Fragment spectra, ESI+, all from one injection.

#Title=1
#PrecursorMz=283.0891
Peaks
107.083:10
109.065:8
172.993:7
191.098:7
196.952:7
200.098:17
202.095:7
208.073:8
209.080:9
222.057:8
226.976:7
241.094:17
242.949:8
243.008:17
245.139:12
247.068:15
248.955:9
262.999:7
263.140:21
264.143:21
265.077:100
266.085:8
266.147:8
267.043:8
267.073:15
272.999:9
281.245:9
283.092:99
Losses from the precursor: H2O to 265.077, 2 H2O to 247.068. No confident formula. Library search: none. RT = 2.8 min

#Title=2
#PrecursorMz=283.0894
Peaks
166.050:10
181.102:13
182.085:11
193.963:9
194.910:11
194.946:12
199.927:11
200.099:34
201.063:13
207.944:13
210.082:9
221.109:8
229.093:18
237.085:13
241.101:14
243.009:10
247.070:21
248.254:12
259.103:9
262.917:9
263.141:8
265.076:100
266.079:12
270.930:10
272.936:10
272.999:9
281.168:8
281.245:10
Losses from the precursor: 2 H2O to 247.070, CH2O2 to 237.085. No confident formula. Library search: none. RT = 2.8 min

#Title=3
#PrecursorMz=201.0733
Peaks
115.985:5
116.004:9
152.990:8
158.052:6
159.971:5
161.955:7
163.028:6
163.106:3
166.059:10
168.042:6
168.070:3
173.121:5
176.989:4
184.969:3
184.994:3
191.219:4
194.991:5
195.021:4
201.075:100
Likely inorganic or metal-containing ion. A better scan would help confirm this. Confidence 0.67. RT = 2.9 min

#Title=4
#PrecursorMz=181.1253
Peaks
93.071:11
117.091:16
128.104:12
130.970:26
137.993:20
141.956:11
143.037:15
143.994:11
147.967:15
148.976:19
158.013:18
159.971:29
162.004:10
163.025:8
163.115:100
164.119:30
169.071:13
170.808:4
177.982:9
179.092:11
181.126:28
Losses from the precursor: H2O to 163.115. By mass alone: 93.071 C7H9+. No confident formula. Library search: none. RT = 2.9 min

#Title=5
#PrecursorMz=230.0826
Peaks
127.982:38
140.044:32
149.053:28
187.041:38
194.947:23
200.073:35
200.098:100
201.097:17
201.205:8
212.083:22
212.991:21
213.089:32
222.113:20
Losses from the precursor: CH2O to 200.073. No confident formula. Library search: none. RT = 3.0 min

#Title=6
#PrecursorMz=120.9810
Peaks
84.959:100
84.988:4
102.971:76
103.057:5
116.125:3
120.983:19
Losses from the precursor: H2O to 102.971, 2 H2O to 84.959. No confident formula. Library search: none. RT = 3.0 min

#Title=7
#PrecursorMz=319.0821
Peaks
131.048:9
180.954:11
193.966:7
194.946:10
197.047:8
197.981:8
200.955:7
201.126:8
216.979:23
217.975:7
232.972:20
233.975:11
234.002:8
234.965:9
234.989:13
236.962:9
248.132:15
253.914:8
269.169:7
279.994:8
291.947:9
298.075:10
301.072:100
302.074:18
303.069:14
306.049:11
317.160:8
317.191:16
Losses from the precursor: H2O to 301.072. Ranked ion formulas (unconfirmed): C15H16N2O4P+, score 0.26; C17H19O2S2+, score 0.21. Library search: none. RT = 3.1 min

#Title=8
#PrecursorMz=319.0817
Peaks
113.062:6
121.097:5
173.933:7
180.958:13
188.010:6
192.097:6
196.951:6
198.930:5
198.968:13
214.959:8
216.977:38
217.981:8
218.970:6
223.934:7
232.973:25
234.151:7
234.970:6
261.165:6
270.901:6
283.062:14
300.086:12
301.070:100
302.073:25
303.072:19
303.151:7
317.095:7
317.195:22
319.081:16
Losses from the precursor: H2O to 301.070, 2 H2O to 283.062. No confident formula. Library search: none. RT = 3.1 min

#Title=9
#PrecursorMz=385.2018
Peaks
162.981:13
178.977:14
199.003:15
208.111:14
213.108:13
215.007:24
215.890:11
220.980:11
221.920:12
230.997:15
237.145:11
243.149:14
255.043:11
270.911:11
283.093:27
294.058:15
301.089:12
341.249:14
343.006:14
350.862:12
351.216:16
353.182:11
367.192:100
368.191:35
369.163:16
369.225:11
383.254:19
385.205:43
Losses from the precursor: H2O to 367.192, H2S to 351.216. No confident formula. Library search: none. RT = 3.2 min

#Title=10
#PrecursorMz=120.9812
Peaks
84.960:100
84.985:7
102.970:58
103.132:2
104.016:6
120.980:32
Likely inorganic or metal-containing ion. A better scan would help confirm this. Confidence 0.76. RT = 3.2 min

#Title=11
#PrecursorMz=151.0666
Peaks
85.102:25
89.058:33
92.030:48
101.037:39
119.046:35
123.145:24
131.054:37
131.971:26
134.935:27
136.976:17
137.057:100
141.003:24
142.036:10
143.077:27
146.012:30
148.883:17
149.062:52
By mass alone: 89.058 C4H9O2+. Possible markers: 89.058 (polyethylene glycol unit). No confident formula. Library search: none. RT = 3.2 min

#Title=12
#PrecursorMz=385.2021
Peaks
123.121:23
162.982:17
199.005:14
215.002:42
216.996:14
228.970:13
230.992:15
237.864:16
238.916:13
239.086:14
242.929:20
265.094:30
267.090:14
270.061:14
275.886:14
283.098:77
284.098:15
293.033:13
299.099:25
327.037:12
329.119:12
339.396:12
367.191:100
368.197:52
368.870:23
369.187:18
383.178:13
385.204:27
Losses from the precursor: H2O to 367.191. No confident formula. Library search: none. RT = 3.2 min

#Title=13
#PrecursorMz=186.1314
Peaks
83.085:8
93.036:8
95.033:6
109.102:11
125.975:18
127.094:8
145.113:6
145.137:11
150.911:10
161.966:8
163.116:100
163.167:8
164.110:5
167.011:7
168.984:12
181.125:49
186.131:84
By mass alone: 109.102 C8H13+, 83.085 C6H11+. No confident formula. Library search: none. RT = 3.3 min

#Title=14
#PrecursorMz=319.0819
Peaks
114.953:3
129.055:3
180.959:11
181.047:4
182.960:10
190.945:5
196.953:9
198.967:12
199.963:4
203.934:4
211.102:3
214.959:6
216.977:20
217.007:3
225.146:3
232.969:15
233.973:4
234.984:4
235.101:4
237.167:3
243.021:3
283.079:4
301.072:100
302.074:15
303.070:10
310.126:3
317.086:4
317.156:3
Losses from the precursor: H2O to 301.072. Ranked ion formulas (unconfirmed): C14H16NaO7+, score 0.12. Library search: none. RT = 3.3 min

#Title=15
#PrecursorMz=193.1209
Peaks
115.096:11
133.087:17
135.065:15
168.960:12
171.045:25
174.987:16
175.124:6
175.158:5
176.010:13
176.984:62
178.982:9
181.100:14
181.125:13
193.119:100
Composition C10H18NaO2+; not identified further. Another ion of the same compound would help confirm this. Much of the strong signal is not assigned to this ion. RT = 3.4 min

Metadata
MS platform: maXis
Method: C18 reverse phase, ESI positive, maXis
Run type: blank
Study: Shiseido skin samples
Tags: skin, beauty products
Accession: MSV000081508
